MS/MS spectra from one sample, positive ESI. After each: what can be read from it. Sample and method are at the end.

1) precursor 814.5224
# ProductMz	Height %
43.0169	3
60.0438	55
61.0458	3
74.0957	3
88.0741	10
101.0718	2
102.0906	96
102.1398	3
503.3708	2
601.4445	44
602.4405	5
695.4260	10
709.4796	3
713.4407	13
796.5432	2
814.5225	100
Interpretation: Low-mass fragments fit 88.0741 C4H10NO+, 60.0438 C2H6NO+. No confident formula. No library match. Retention time: 9.7 min.

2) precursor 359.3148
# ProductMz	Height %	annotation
43.0531	22	C3H7+
57.0331	16	C3H5O+
57.0684	16	C4H9+
59.0493	37	C3H7O+
67.0528	14	C5H7+
68.0563	23
68.9449	6
71.0850	66	C5H11+
81.0692	82	C6H9+
85.0652	16	C5H9O+
85.1005	58	C6H13+
95.0844	100	C7H11+
97.0620	8
109.1007	58	C8H13+
121.1010	15	C9H13+
131.1067	17	C7H15O2+
137.1331	12
184.0637	9
285.2733	7
301.2077	5
341.3018	40	C21H41O3+
357.1591	8
Interpretation: Likely the lipid MG 18:0 (C21H42O4, [M+H]+). Estimated probability 0.82. Retention time: 5.2 min.

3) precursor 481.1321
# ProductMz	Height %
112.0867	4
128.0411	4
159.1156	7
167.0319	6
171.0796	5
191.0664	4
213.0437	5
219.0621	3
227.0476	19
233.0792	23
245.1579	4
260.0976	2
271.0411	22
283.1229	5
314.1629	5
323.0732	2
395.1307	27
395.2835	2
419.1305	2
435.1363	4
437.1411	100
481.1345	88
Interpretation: Neutral losses: CO2 to 437.1411, C3H2O3 to 395.1307. Low-mass fragments fit 159.1156 C12H15+. No confident formula. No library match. Retention time: 1.5 min.

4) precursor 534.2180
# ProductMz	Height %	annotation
43.0176	9	C2H3O+
53.0383	6	C4H5+
57.0332	100	C3H5O+
57.0709	4
71.0488	4
85.0279	15	C4H5O2+
97.0273	12	C5H5O2+
99.0439	10	C5H7O2+
103.0385	9	C4H7O3+
109.0284	8	C6H5O2+
119.0491	5	C8H7O+
122.0691	3
127.0382	20	C6H7O3+
131.0477	2
133.0634	3
138.0634	4
145.0491	6	C6H9O4+
162.0657	3
179.0707	7	C10H11O3+
180.0727	4
211.0961	27	C11H15O4+
287.0563	7
Interpretation: Tentative composition C23H36NO13+. Estimated probability 0.83. Retention time: 1.5 min.

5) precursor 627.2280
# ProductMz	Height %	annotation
85.0286	37	C4H5O2+
127.0390	23	C6H7O3+
131.0835	13
143.0853	46	C11H11+
169.0139	16
183.1161	34	C14H15+
195.1162	39	C15H15+
197.1325	100	C15H17+
199.1474	34	C15H19+
211.1471	58	C16H19+
225.1273	66	C16H17O+
237.1265	28	C17H17O+
239.1415	15	C17H19O+
243.1365	16	C16H19O2+
247.0971	17	C14H15O4+
253.1179	13
255.1373	38	C17H19O2+
257.1529	40	C17H21O2+
269.1521	15	C18H21O2+
283.1310	17	C18H19O3+
285.1487	17	C18H21O3+
313.1365	15
Interpretation: Tentative composition C29H39O15+. Estimated probability 0.58. Retention time: 1.5 min.

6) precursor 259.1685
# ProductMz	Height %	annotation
41.0384	32	C3H5+
51.0222	100	C4H3+
53.0376	12	C4H5+
55.0165	43	C3H3O+
55.0538	39	C4H7+
55.9333	29
77.0381	77	C6H5+
81.0325	31	C5H5O+
91.0526	21
97.0276	35	C5H5O2+
100.9565	17
105.0708	23
115.0527	44	C9H7+
117.0698	34	C9H9+
127.0513	25
128.0634	70
129.0690	20
131.9859	16
143.0847	24	C11H11+
145.0635	16	C10H9O+
165.0700	12
169.0594	22
Interpretation: Tentative composition C17H23O2+. Estimated probability 0.77. Retention time: 2.7 min.
Ranked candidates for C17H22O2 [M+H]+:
Oenanthotoxin, CCCC(O)CCC=CC=CC#CC#CC=CCO 18%
8-((2S,3R)-3-Heptyloxiran-2-yl)octa-1-en-4,6-diyn-3-one, C=CC(=O)C#CC#CCC1OC1CCCCCCC 7%
Gymnasterkoreayne b, C=CCCCCCC=CC(O)C#CC#CC1OC1C 5%
something else 70%

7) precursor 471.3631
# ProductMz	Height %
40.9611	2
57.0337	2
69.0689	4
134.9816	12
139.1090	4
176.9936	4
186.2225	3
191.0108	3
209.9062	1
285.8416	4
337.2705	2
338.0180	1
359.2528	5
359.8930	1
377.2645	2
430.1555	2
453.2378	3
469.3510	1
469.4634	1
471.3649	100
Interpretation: Low-mass fragments fit 69.0689 C5H9+, 57.0337 C3H5O+. No confident formula. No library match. Retention time: 5.1 min.

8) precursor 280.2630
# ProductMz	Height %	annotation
43.0541	18	C3H7+
57.0690	29	C4H9+
67.0524	17
69.0700	27	C5H9+
79.0529	19	C6H7+
81.0693	39	C6H9+
95.0851	100	C7H11+
97.1004	62	C7H13+
109.1010	36	C8H13+
121.1023	19
123.1145	32
133.1017	18	C10H13+
149.1312	53	C11H17+
154.1194	17
175.1476	19
179.1782	20	C13H23+
205.1936	16	C15H25+
210.1828	16	C13H24NO+
212.2012	18	C13H26NO+
245.2246	73	C18H29+
263.2349	88	C18H31O+
280.2620	62	precursor
Interpretation: Likely the lipid FA 18:2 amide (C18H33NO, [M+H]+). Estimated probability 0.75. Retention time: 3.9 min.

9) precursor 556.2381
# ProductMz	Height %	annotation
41.0374	18	C3H5+
85.0281	42	C4H5O2+
91.0547	16	C7H7+
119.0481	30	C8H7O+
119.0843	17	C9H11+
133.0648	16	C9H9O+
137.0586	100	C8H9O2+
147.0404	22
151.0763	54
161.0593	27	C10H9O2+
163.0750	25	C10H11O2+
170.0711	24	C12H10O+•
214.1239	17
221.0785	19	C12H13O4+
230.0777	19	C10H14O6+•
233.0079	28
245.1298	25	C19H17+
305.1562	17	C14H25O7+
309.1118	62
332.9339	22
347.0908	23
395.0989	19
Interpretation: Tentative composition C26H38NO12+. Estimated probability 0.70. Retention time: 1.4 min.
Ranked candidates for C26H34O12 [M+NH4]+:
Citrusin A, COc1cc(C=CCO)ccc1OC(CO)C(O)c1ccc(OC2OC(CO)C(O)C(O)C2O)c(OC)c1 6%
COc1ccc(C(OC2OC(CO)C(O)C(O)C2O)C(CO)Oc2ccc(C=CCO)cc2OC)cc1O 4%
something else 90%

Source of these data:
Sample origin: Thapsia garganica
Preparation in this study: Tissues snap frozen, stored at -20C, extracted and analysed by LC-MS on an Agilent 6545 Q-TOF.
Dataset: Thapsia Chemical Defense
Tags: Thapsia, Chemical defense, Thapsigargin, Nortrilobolide
